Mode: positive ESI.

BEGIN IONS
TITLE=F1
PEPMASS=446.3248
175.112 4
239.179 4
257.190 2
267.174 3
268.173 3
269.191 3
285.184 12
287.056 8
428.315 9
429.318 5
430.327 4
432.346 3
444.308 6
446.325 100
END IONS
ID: Ion formula C27H44NO4+; adduct and structure open. Possibly formed in the source. Elutes at 3.1 min.

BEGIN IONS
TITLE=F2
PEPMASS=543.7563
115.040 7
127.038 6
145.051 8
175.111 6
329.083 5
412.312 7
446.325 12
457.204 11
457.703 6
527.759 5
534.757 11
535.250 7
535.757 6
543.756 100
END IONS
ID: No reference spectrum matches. No formula scored well. Elutes at 3.0 min.

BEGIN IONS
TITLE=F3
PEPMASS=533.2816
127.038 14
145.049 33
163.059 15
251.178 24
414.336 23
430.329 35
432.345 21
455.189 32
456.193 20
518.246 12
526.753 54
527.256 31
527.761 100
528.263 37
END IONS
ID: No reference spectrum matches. No formula scored well. Elutes at 3.0 min.

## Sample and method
Source: Solanum lycopersicum
Mass spectrometer: maXis
Preparation in this study: Tissue extracted in 2:2:1 ethyl acetate:methanol:water with bead beating, dried, resuspended in 9:1 methanol:water; C18 Kinetex UHPLC, water/acetonitrile formic acid gradient, Bruker maXis QTOF ESI positive DDA.
Study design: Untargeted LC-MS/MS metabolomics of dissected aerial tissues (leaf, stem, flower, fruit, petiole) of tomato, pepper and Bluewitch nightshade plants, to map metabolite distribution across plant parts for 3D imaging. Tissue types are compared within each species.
Material: dead petiole
Method: maXis QTOF, C18, positive mode
Data set: 3D Nightshade MaXis
